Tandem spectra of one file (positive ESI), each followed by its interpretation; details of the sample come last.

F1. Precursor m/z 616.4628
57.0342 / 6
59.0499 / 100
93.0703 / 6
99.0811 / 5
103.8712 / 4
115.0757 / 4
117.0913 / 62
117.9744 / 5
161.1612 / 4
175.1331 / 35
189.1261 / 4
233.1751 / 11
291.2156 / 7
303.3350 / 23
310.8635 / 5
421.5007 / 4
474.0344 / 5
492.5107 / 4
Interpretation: [M+NH4]+ of C30H62O11, probably PPG (10), CC(O)COC(C)COC(C)COC(C)COC(C)COC(C)COC(C)COC(C)COC(C)COC(C)CO. Class: Organooxygen compounds. tR 627 s.
Peak assignments: 57.0342: C3H5O+; 59.0499: C3H7O+; 93.0703: C7H9+; 99.0811: C6H11O+; 115.0757: C6H11O2+; 117.0913: C6H13O2+; 175.1331: C9H19O3+; 233.1751: C12H25O4+
Chance of each structure for C30H62O11 [M+NH4]+: PPG (10), CC(O)COC(C)COC(C)COC(C)COC(C)COC(C)COC(C)COC(C)COC(C)COC(C)CO (79%); CC(O)COC(C)COC(C)COC(C)COC(C)COCC(C)OCC(C)OCC(C)OCC(C)OCC(C)O (6%); something else (15%)

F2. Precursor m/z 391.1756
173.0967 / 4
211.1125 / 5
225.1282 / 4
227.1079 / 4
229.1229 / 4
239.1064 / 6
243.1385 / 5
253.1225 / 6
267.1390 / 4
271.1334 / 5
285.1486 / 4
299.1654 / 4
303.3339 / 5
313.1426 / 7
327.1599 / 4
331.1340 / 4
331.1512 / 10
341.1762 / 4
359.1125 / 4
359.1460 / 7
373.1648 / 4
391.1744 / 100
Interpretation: Tentative composition C21H27O7+. tR 632 s.
Peak assignments: 173.0967: C12H13O+; 211.1125: C15H15O+; 225.1282: C16H17O+; 227.1079: C15H15O2+; 229.1229: C15H17O2+; 243.1385: C16H19O2+; 253.1225: C17H17O2+; 267.1390: C18H19O2+; 271.1334: C17H19O3+; 285.1486: C18H21O3+; 299.1654: C19H23O3+ loss of C2H4O4; 327.1599: C20H23O4+ loss of CH2O2 + H2O; 373.1648: C21H25O6+ loss of H2O; 391.1744: C21H27O7+ (precursor)
Chance of each structure for C21H26O7 [M+H]+: COC1=CC(O)C2CC3OC(=O)CC4C(C)=C(OC)C(=O)C(C2(C)C1=O)C34C (13%); COC1=CCC2CC3OC(=O)CC4C(CO)=C(OC)C(=O)C(C2(C)C1=O)C34C (4%); COC1C(=O)C=C(C)C2CC3OC(=O)CC4C(C)C(=O)C5(O)OCC34C5C21C (3%); something else (80%)

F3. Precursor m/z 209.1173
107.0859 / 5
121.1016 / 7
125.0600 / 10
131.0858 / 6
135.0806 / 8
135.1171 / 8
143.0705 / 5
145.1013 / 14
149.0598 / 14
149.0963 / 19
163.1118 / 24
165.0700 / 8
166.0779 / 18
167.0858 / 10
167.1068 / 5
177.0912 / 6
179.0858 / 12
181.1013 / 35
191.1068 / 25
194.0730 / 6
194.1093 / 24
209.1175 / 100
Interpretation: Composition C12H17O3+; not identified further. tR 622 s.
Peak assignments: 107.0859: C8H11+; 121.1016: C9H13+ loss of C3H4O3; 125.0600: C7H9O2+ loss of C5H8O; 131.0858: C10H11+ loss of C2H6O3; 135.0806: C9H11O+ loss of C3H6O2; 135.1171: C10H15+ loss of C2H2O3; 143.0705: C7H11O3+ loss of C5H6; 145.1013: C11H13+ loss of CH2O2 + H2O; 149.0598: C9H9O2+ loss of C3H8O; 149.0963: C10H13O+ loss of C2H4O2; 163.1118: C11H15O+ loss of CH2O2; 167.1068: C10H15O2+ loss of C2H2O; 177.0912: C11H13O2+ loss of CH4O; 191.1068: C12H15O2+ loss of H2O; 209.1175: C12H17O3+ (precursor)

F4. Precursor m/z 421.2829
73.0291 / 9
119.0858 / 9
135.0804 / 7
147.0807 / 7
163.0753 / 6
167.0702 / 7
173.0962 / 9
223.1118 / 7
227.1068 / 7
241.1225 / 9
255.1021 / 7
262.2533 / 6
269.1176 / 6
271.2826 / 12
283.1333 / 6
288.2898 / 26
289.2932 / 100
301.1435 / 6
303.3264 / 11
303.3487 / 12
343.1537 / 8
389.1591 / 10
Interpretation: Low-mass fragments fit 119.0858 C9H11+, 73.0291 C3H5O2+. Formula: undetermined. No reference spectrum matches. tR 607 s.

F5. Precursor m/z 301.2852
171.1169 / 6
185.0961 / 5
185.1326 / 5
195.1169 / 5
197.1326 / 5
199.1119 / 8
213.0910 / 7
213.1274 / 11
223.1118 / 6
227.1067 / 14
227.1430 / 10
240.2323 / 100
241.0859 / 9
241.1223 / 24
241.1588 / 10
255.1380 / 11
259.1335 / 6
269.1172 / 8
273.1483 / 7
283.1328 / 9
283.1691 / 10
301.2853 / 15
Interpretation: C17H37N2O2+; most likely C17H36N2O2 as [M+H]+. No structure assigned. tR 622 s.
Peak assignments: 240.2323: C15H30NO+ loss of C2H7NO; 301.2853: C17H37N2O2+ (precursor)
Chance of each structure for C17H36N2O2 [M+H]+: lauramidopropyl dimethylamine oxide, CCCCCCCCCCCC(=O)NCCC[N+](C)(C)[O-] (38%); N-[3-(2-hydroxyethylamino)propyl]dodecanamide, CCCCCCCCCCCC(=O)NCCCNCCO (5%); something else (57%)

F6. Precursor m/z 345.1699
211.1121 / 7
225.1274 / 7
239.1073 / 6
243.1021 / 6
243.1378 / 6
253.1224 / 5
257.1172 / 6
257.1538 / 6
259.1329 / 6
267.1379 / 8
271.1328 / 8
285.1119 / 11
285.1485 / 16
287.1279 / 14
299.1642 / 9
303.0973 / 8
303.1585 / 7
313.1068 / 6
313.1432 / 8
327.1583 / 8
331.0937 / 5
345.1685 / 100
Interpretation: Precursor loses CH2O2 to 299.1642, C2H4O2 to 285.1485. Formula: undetermined. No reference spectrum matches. tR 606 s.

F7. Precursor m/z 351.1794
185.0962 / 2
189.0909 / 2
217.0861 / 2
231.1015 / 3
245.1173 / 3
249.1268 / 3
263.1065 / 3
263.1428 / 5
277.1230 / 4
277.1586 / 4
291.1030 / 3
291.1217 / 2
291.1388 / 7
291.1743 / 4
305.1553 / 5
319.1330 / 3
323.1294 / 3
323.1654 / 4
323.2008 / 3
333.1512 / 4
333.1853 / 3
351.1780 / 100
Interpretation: Formula: undetermined. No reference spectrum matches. tR 610 s.

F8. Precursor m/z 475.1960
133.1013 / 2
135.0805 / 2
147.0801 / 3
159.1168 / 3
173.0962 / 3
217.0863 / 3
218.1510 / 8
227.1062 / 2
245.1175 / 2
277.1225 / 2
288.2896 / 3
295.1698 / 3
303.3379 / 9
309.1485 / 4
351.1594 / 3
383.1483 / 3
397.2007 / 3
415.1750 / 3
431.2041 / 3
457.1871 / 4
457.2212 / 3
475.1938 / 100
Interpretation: Precursor loses H2O to 457.1871, C2H4O2 to 415.1750. Low-mass fragments fit 159.1168 C12H15+, 135.0805 C9H11O+, 133.1013 C10H13+. Formula: undetermined. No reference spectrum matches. tR 594 s.

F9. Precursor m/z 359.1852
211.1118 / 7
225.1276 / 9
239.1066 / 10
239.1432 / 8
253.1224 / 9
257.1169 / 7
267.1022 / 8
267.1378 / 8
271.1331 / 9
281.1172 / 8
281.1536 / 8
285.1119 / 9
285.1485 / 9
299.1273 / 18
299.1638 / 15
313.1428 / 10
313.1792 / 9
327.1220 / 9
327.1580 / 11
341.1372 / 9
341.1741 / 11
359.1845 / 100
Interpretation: Composition C21H27O5+; not identified further. tR 603 s.

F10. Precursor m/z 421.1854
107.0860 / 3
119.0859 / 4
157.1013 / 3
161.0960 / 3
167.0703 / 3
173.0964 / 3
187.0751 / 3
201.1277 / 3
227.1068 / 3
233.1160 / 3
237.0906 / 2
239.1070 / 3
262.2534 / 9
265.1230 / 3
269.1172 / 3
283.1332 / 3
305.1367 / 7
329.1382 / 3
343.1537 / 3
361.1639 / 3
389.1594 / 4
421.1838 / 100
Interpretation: Precursor loses CH4O to 389.1594. Low-mass fragments fit 157.1013 C12H13+, 119.0859 C9H11+, 107.0860 C8H11+. Formula: undetermined. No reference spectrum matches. tR 605 s.

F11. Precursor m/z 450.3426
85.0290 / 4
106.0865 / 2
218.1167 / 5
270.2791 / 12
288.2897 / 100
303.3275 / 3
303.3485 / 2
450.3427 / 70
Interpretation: C23H48NO7+; most likely C23H47NO7 as [M+H]+. No structure assigned. tR 592 s.
Peak assignments: 85.0290: C4H5O2+; 270.2791: C17H36NO+; 288.2897: C17H38NO2+; 450.3427: C23H48NO7+ (precursor)

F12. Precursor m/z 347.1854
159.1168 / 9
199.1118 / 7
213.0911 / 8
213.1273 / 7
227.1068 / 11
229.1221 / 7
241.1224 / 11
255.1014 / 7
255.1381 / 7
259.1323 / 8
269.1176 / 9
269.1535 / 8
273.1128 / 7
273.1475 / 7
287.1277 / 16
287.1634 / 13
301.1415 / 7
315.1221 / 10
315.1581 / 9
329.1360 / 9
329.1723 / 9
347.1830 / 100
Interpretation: Low-mass fragments fit 159.1168 C12H15+. Formula: undetermined. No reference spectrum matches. tR 613 s.

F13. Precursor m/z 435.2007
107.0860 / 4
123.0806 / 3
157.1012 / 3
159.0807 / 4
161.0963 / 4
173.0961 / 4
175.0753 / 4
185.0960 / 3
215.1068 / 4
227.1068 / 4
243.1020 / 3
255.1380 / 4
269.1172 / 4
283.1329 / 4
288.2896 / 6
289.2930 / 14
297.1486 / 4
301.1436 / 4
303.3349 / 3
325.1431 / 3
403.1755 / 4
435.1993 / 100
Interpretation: Precursor loses CH4O to 403.1755, C6H12O6 to 255.1380. Low-mass fragments fit 157.1012 C12H13+, 123.0806 C8H11O+, 107.0860 C8H11+. Formula: undetermined. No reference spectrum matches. tR 615 s.

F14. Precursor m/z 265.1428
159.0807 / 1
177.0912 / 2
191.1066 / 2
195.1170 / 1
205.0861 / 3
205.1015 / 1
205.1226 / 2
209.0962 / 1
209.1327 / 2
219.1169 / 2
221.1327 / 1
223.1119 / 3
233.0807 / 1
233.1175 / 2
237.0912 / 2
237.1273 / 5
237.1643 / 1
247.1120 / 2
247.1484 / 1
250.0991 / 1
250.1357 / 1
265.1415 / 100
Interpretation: Precursor loses CH4O to 233.1175, C2H4O2 to 205.1226. Formula: undetermined. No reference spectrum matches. tR 604 s.

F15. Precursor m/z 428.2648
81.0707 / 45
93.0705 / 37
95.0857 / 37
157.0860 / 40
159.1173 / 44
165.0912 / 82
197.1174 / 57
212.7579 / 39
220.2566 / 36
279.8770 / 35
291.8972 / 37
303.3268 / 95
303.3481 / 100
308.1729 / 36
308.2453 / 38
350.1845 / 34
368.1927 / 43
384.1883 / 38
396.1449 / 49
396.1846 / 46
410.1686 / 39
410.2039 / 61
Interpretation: Tentative composition C22H38NO7+. This scan alone may not settle the call. tR 600 s.

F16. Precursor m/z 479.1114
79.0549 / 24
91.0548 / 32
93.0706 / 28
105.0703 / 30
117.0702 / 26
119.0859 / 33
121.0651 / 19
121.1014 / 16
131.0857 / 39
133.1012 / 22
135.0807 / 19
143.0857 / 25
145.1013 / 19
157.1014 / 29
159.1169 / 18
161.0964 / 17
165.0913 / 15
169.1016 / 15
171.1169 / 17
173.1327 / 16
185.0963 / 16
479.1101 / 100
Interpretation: Low-mass fragments fit 173.1327 C13H17+, 171.1169 C13H15+, 169.1016 C13H13+, 159.1169 C12H15+, 157.1014 C12H13+, 145.1013 C11H13+, 143.0857 C11H11+, 135.0807 C9H11O+, 133.1012 C10H13+, 131.0857 C10H11+, 121.1014 C9H13+, 121.0651 C8H9O+, 119.0859 C9H11+, 117.0702 C9H9+, 105.0703 C8H9+, 93.0706 C7H9+, 91.0548 C7H7+, 79.0549 C6H7+. Possible markers: 91.0548 (benzyl or tropylium). Candidate ion formulas, none certain: C29H19O7+ (100% of fragment height). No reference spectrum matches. tR 589 s.

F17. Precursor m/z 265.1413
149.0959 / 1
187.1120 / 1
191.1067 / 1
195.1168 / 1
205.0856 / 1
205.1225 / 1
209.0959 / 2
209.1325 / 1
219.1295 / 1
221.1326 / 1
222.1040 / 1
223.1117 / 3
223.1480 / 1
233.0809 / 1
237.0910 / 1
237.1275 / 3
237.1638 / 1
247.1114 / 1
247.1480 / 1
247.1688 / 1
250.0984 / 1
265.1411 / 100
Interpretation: Tentative composition C13H22NaO4+. This spectrum alone may not be enough to confirm it. tR 631 s.

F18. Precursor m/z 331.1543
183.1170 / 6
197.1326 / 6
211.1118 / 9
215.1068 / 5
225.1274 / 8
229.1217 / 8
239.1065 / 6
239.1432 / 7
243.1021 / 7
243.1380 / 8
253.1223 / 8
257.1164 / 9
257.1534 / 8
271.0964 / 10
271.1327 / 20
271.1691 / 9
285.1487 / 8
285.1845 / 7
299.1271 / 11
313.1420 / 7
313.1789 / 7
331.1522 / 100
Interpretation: Precursor loses CH2O2 to 285.1487. Formula: undetermined. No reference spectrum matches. tR 614 s.

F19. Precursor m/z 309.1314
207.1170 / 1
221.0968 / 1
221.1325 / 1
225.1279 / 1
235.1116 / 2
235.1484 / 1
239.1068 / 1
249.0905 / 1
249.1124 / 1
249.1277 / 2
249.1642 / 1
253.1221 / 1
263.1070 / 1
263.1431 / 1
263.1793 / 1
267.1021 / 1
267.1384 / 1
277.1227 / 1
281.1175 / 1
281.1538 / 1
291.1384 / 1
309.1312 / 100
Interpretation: Likely calcium adduct ion: CaC14H25N2OS+. tR 617 s.

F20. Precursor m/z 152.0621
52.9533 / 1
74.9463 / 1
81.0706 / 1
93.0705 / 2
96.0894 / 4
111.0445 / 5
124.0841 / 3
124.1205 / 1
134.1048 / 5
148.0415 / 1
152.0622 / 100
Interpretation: Formula: undetermined. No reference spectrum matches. tR 610 s.

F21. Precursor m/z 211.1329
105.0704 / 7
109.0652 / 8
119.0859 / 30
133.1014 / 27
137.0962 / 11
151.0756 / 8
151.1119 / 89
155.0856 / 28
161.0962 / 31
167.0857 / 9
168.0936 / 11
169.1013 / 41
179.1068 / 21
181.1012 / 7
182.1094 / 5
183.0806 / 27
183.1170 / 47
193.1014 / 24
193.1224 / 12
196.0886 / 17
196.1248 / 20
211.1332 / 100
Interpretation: C12H19O3+; most likely C12H18O3 as [M+H]+. No structure assigned. This scan alone may not settle the call. tR 589 s.
Peak assignments: 105.0704: C8H9+; 109.0652: C7H9O+; 119.0859: C9H11+ loss of C3H8O3; 133.1014: C10H13+ loss of C2H6O3; 137.0962: C9H13O+ loss of C3H6O2; 151.0756: C9H11O2+ loss of C3H8O; 151.1119: C10H15O+ loss of C2H4O2; 161.0962: C11H13O+ loss of CH6O2; 179.1068: C11H15O2+ loss of CH4O; 193.1224: C12H17O2+ loss of H2O; 211.1332: C12H19O3+ (precursor)

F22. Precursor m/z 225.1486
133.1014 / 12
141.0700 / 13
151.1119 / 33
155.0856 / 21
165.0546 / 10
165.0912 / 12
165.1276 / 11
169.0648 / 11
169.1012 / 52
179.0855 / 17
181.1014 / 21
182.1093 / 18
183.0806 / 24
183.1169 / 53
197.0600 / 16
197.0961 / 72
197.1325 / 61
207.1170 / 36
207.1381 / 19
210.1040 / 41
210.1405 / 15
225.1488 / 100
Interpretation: C13H21O3+; most likely C13H20O3 as [M+H]+. No structure assigned. tR 597 s.

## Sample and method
Listed for the study as a whole: Synechococcus, environmental samples
Mass spectrometer: Orbitrap QExactive HF
Preparation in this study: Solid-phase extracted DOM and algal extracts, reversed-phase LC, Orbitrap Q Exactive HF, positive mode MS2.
Sample: material: marine DOM
Data set: DOM Interlab-LCMS 2021 - lab15
